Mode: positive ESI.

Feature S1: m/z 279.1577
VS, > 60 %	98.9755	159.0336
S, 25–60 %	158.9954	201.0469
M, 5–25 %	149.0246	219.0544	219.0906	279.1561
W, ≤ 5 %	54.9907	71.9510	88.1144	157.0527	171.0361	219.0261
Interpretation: Probably not a sample metabolite as such: calcium adduct ion, CaC10H27N2O4+. RT = 2.7 min

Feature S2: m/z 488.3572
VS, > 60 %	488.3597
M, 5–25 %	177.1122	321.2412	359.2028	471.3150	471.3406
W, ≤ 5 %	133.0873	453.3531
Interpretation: Best ion formula, uncertain: C26H50NO7+. This scan alone may not settle the call. RT = 2.7 min

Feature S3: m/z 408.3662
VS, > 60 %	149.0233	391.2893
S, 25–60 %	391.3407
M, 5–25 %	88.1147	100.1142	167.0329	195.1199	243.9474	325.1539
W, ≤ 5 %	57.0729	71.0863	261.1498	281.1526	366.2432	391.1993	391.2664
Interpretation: Ion formula C22H50NO5+; adduct and structure open. This scan alone may not settle the call. RT = 2.8 min

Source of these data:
Run type: pooled QC
Method: QTOF positive mode
Data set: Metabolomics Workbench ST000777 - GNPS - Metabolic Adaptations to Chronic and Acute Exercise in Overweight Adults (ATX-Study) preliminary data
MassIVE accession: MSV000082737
